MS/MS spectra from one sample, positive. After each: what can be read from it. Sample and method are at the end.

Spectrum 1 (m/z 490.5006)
{161.1013, 5}  {252.2682, 78} [C17H34N+]  {490.4980, 100} [precursor]
-> Best ion formula, uncertain: C33H64NO+. This scan alone may not settle the call. RT = 597 s

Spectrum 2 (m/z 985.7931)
{59.0639, 4}  {195.0361, 3}  {599.5011, 4}  {849.7072, 4}  {900.7098, 100} [C58H94NO6+]  {925.7212, 49}  {927.7374, 24}  {927.8029, 3}
{985.7975, 96} [precursor]
-> Best ion formula, uncertain: C63H105N2O6+. Another ion of the same compound would help confirm this. RT = 599 s

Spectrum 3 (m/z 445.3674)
{137.0595, 3} [C8H9O2+]  {139.0753, 10} [C8H11O2+]  {151.0766, 4}  {163.1481, 3} [C12H19+]  {165.0924, 4}  {193.0839, 3}  {289.2881, 6} [C21H37+]  {307.2998, 8} [C21H39O+]
{385.3463, 4} [C27H45O+]  {399.3617, 6} [C28H47O+]  {403.3573, 3} [C27H47O2+]  {417.3757, 13}  {427.3575, 13} [C29H47O2+]  {445.3672, 100} [precursor]
-> Composition C29H49O3+; not identified further. RT = 607 s

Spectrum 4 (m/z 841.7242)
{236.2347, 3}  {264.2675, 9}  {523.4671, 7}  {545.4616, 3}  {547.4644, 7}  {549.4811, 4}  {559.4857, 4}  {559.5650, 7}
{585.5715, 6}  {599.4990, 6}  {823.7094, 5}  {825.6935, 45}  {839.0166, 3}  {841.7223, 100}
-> Best ion formula, uncertain: C54H97O6+. This scan alone may not settle the call. RT = 608 s

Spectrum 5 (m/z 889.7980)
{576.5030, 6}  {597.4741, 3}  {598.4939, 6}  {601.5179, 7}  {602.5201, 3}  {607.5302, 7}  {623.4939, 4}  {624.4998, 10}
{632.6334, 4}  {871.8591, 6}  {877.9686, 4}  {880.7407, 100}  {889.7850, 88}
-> Best ion formula, uncertain: C55H105N2O6+. Another ion of the same compound would help confirm this. RT = 624 s

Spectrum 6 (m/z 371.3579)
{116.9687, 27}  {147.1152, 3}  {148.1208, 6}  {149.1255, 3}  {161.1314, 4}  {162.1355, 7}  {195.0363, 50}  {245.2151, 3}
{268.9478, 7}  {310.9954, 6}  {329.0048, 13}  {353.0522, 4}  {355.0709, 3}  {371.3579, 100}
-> Best ion formula, uncertain: C27H45+. What was isolated is the M+2 isotope of that ion. RT = 635 s

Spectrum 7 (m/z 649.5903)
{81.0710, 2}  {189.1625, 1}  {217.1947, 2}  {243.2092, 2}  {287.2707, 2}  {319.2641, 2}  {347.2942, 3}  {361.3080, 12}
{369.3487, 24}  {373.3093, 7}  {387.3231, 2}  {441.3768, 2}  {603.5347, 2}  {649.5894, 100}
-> Best ion formula, uncertain: C45H77O2+. This scan alone may not settle the call. RT = 638 s

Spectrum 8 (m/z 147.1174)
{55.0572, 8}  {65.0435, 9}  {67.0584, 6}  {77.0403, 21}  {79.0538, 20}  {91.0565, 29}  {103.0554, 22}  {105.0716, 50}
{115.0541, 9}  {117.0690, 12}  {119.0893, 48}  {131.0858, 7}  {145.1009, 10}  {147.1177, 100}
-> Composition C11H15+; not identified further. This scan alone may not settle the call. RT = 643 s

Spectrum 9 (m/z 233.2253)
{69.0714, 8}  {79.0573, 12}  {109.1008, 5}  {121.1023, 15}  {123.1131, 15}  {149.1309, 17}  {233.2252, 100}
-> Best ion formula, uncertain: C17H29+. RT = 643 s

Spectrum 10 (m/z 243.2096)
{79.0583, 4}  {81.0736, 7}  {95.0873, 4}  {105.0703, 6} [C8H9+]  {119.0883, 8}  {133.1009, 8} [C10H13+]  {135.1169, 9} [C10H15+]  {145.1026, 5}
{147.1181, 12}  {149.1333, 4} [C11H17+]  {161.1317, 16} [C12H17+]  {173.1324, 5} [C13H17+]  {187.1483, 7} [C14H19+]  {243.2109, 100} [precursor]
-> Best ion formula, uncertain: C18H27+. This scan alone may not settle the call. RT = 643 s

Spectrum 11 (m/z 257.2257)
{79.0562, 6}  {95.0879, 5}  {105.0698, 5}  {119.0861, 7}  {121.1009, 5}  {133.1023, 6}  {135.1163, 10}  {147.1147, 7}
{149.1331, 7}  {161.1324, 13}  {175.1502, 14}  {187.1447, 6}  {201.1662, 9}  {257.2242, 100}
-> Small ions: 161.1324 C12H17+, 149.1331 C11H17+, 135.1163 C10H15+, 121.1009 C9H13+, 119.0861 C9H11+, 105.0698 C8H9+. No confident formula. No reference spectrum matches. RT = 643 s

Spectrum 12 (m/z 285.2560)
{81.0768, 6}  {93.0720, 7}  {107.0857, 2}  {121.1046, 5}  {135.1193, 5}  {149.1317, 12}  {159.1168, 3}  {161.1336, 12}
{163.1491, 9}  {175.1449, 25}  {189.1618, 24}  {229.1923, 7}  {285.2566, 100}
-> Best ion formula, uncertain: C21H33+. This scan alone may not settle the call. RT = 643 s

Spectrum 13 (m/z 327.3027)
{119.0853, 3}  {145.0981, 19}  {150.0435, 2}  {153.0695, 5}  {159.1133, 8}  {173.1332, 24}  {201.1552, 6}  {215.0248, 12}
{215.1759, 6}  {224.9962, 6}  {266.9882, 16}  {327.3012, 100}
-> Small ions: 119.0853 C9H11+. No confident formula. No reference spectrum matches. RT = 643 s

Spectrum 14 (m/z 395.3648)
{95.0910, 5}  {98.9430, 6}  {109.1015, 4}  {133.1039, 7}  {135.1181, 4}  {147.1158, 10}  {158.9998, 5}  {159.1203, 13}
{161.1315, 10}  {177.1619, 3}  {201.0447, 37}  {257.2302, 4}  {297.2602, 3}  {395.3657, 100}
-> Small ions: 109.1015 C8H13+. No confident formula. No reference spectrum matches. RT = 644 s

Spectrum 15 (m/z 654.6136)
{135.1175, 4} [C10H15+]  {161.1274, 7}  {205.1915, 4}  {245.2256, 6} [C18H29+]  {367.3289, 18}  {369.3209, 4}  {369.3511, 100} [C27H45+]  {369.3774, 11}
{654.6154, 41} [precursor]
-> Probably CE 17:1, C44H76O2, as [M+NH4]+. This scan alone may not settle the call. RT = 651 s

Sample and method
Species: Homo sapiens
Material: plasma
Method: QTOF positive mode
Title: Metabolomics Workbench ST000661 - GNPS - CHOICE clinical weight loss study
